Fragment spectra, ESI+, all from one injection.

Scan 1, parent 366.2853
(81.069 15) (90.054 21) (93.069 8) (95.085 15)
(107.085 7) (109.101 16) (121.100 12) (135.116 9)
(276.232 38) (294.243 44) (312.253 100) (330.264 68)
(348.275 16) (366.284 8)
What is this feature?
Ion C18H40NO6+, likely [M+H]+ of C18H39NO6; structure open. Retention time: 8.7 min.

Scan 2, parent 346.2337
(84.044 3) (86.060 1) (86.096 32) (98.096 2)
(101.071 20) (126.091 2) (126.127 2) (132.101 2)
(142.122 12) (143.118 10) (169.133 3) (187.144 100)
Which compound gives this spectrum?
[M+H]+ of C16H31N3O5; a weak lead is Thr-Leu-Ile, CCC(C)C(NC(=O)C(CC(C)C)NC(=O)C(N)C(C)O)C(=O)O or something close to it. Likely class: Polypeptides. (p = 0.51). Retention time: 8.7 min.
Chance of each structure for C16H31N3O5 [M+H]+: Thr-Ile-Leu, CCC(C)C(NC(=O)C(N)C(C)O)C(=O)NC(CC(C)C)C(=O)O: 0.10; Thr-Ile-Ile, CCC(C)C(NC(=O)C(NC(=O)C(N)C(C)O)C(C)CC)C(=O)O: 0.08; Thr-Leu-Ile, CCC(C)C(NC(=O)C(CC(C)C)NC(=O)C(N)C(C)O)C(=O)O: 0.05; Thr-Leu-Leu, CC(C)CC(NC(=O)C(CC(C)C)NC(=O)C(N)C(C)O)C(=O)O: 0.04; not listed: 0.73
Peak assignments: 86.096 C5H12N+; 101.071 C4H9N2O+; 142.122 C8H16NO+; 143.118 C7H15N2O+; 187.144 C9H19N2O2+

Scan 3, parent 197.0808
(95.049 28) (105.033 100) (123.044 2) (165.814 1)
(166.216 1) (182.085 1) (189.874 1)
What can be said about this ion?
Likely 2,3-dihydroxypropyl benzoate, O=C(OCC(O)CO)c1ccccc1 (C10H12O4, [M+H]+). Likely class: Benzene and substituted derivatives. (p = 0.71). Retention time: 8.7 min.
Chance of each structure for C10H12O4 [M+H]+: 2,3-dihydroxypropyl benzoate, O=C(OCC(O)CO)c1ccccc1: 0.71; not listed: 0.29
Peak assignments: 95.049 C6H7O+; 105.033 C7H5O+ benzoyl

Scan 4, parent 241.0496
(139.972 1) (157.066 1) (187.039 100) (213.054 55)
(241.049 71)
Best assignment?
Ion C14H9O4+, likely [M+H]+ of C14H8O4; structure open. (p = 0.88). Retention time: 8.7 min.
Chance of each structure for C14H8O4 [M+H]+: 5,8-dihydroxyanthracene-1,4-dione, O=C1C=CC(=O)c2cc3c(O)ccc(O)c3cc21: 0.27; 1,6-dihydroxyphenanthrene-9,10-dione, O=C1C(=O)c2c(O)cccc2-c2cc(O)ccc21: 0.04; not listed: 0.69
Peak assignments: 187.039 C11H7O3+ (C3H2O lost); 213.054 C13H9O3+ (CO lost); 241.049 precursor

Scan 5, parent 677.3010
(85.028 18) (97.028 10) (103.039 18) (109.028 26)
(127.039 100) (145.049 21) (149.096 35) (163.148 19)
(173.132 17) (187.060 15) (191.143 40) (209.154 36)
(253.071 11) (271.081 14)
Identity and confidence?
Ion C31H49O16+, likely [M+H]+ of C31H48O16; structure open. (p = 0.80). Retention time: 8.7 min.
Peak assignments: 85.028 C4H5O2+; 97.028 C5H5O2+; 103.039 C4H7O3+; 109.028 C6H5O2+; 127.039 C6H7O3+; 145.049 C6H9O4+; 149.096 C10H13O+; 163.148 C12H19+; 173.132 C13H17+; 187.060 C8H11O5+; 191.143 C13H19O+; 209.154 C13H21O2+

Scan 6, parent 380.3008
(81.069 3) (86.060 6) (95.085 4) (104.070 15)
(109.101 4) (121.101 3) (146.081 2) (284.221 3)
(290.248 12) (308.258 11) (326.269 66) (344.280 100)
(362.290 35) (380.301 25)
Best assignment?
Ion C19H42NO6+, likely [M+H]+ of C19H41NO6; structure open. Retention time: 8.7 min.

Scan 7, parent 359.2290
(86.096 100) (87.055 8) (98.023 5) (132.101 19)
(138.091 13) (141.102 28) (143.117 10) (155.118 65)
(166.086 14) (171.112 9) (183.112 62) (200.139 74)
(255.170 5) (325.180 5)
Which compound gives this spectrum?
[M+H]+ of C16H30N4O5; a weak lead is Asn-Leu-Ile, CCC(C)C(NC(=O)C(CC(C)C)NC(=O)C(N)CC(N)=O)C(=O)O or something close to it. (p = 0.52). Retention time: 8.7 min.
Peak assignments: 86.096 C5H12N+; 87.055 C3H7N2O+; 98.023 C4H4NO2+; 132.101 C6H14NO2+; 138.091 C8H12NO+; 141.102 C7H13N2O+; 143.117 C7H15N2O+; 155.118 C8H15N2O+; 166.086 C9H12NO2+; 171.112 C8H15N2O2+; 183.112 C9H15N2O2+; 200.139 C9H18N3O2+; 255.170 C13H23N2O3+

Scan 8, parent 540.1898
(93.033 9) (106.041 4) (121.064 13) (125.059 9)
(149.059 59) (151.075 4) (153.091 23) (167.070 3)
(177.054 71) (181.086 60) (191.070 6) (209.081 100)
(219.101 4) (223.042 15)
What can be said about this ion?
Fragments with one fitting formula: 153.091 C9H13O2+, 125.059 C7H9O2+, 121.064 C8H9O+, 93.033 C6H5O+. Ranked ion formulas (unconfirmed): C25H34NO10S+ 0.36; C19H35NNaO15+ 0.08. Retention time: 8.7 min.

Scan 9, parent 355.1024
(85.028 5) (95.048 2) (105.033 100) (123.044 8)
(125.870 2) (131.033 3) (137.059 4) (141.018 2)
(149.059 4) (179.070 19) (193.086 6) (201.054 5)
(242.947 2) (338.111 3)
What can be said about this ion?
Likely O=C(OCC(O)COC1OC(C(=O)O)C(O)C(O)C1O)c1ccccc1 or a close isomer (C16H20O10, [M+H-H2O]+). Likely class: Organooxygen compounds. (p = 0.78). Retention time: 8.8 min.
Chance of each structure for C16H20O10 [M+H-H2O]+: O=C(OCC(O)COC1OC(C(=O)O)C(O)C(O)C1O)c1ccccc1: 0.31; O=C(OCC(CO)OC1OC(C(=O)O)C(O)C(O)C1O)c1ccccc1 (in silico): 0.04; not listed: 0.65
Peak assignments: 85.028 C4H5O2+; 105.033 C7H5O+; 123.044 C7H7O2+; 137.059 C8H9O2+; 179.070 C10H11O3+; 193.086 C11H13O3+; 201.054 C12H9O3+

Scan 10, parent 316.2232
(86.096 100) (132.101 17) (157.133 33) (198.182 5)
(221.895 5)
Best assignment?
Ion C15H30N3O4+, likely [M+H]+ of C15H29N3O4; structure open. (p = 0.89). Retention time: 8.8 min.
Chance of each structure for C15H29N3O4 [M+H]+: Ala-Leu-Leu, CC(C)CC(NC(=O)C(CC(C)C)NC(=O)C(C)N)C(=O)O: 0.35; Leu-Ala-Leu, CC(C)CC(N)C(=O)NC(C)C(=O)NC(CC(C)C)C(=O)O: 0.15; Ala-Ile-Ile, CCC(C)C(NC(=O)C(NC(=O)C(C)N)C(C)CC)C(=O)O: 0.11; Ile-Ala-Ile, CCC(C)C(N)C(=O)NC(C)C(=O)NC(C(=O)O)C(C)CC: 0.06; Ile-Ala-Leu, CCC(C)C(N)C(=O)NC(C)C(=O)NC(CC(C)C)C(=O)O: 0.04; not listed: 0.29
Peak assignments: 86.096 C5H12N+; 132.101 C6H14NO2+; 157.133 C8H17N2O+

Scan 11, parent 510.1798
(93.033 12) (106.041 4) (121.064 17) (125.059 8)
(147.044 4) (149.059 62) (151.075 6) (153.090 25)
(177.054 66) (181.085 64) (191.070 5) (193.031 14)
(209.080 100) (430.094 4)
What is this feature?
Ranked ion formulas (unconfirmed): C18H33NNaO14+ 0.67; C24H32NO9S+ 0.32. If right, neutral C18H33NO14, [M+Na]+. If C18H33NNaO14+: fragment formulas: 209.080 C11H13O4+, 193.031 C4H10NaO7+, 191.070 C11H11O3+, 181.085 C10H13O3+, 177.054 C10H9O3+, 153.090 C9H13O2+, 151.075 C9H11O2+, 149.059 C9H9O2+, 125.059 C7H9O2+, 121.064 C8H9O+, 93.033 C6H5O+. Retention time: 8.8 min.

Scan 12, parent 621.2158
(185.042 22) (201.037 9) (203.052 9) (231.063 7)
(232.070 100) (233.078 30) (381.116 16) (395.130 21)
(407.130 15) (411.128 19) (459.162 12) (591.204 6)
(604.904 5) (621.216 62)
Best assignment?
[M+Na]+ of C28H38O14; a weak lead is COc1cc(C(O)C(COC2OC(CO)C(O)C(O)C2O)Oc2c(OC)cc(C=CCO)cc2OC)cc(OC)c1O or something close to it. (p = 0.53). Retention time: 8.9 min.
Chance of each structure for C28H38O14 [M+Na]+: COc1cc(C(O)C(COC2OC(CO)C(O)C(O)C2O)Oc2c(OC)cc(C=CCO)cc2OC)cc(OC)c1O: 0.14; not listed: 0.86
Peak assignments: 185.042 C6H10NaO5+; 201.037 C6H10NaO6+; 203.052 C6H12NaO6+; 231.063 C11H12NaO4+; 232.070 C11H13NaO4+•; 233.078 C11H14NaO4+; 381.116 C18H21O9+; 395.130 C17H24NaO9+; 407.130 C18H24NaO9+; 411.128 C19H23O10+; 459.162 C22H28NaO9+; 591.204 C27H36NaO13+ (CH2O lost); 621.216 precursor

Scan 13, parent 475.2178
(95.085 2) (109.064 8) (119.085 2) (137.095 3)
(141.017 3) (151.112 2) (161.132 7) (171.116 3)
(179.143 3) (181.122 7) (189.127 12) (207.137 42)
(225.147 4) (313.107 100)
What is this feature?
Best ion formula, uncertain: C22H35O11+. The call may need more than this one scan. Much of the strong signal is not assigned to this ion. Retention time: 8.9 min.

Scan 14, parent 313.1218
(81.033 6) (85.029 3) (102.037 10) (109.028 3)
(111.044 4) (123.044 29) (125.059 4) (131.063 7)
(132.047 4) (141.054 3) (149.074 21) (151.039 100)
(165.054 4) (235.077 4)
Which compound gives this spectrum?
Ranked ion formulas (unconfirmed): C14H21N2O4S+ 0.82. If right, neutral C14H20N2O4S, [M+H]+. If C14H21N2O4S+: fragments: 235.077 C13H15O2S+, 151.039 C8H7O3+, 149.074 C5H13N2OS+, 132.047 C5H10NOS+, 131.063 C5H11N2S+, 125.059 C7H9O2+, 123.044 C7H7O2+, 102.037 C4H8NS+, 81.033 C5H5O+. Retention time: 8.9 min.

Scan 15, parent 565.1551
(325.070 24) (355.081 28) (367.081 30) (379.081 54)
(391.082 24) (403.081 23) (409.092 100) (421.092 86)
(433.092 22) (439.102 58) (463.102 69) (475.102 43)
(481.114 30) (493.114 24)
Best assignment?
The ion is C26H29O14+. Retention time: 9.0 min.

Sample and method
Source: Sorghum bicolor
MS platform: Orbitrap Fusion
Material: root
Method: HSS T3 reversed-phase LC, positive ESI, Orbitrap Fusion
Strain: accession PI29
Study: Sorghum Root Metabolomics
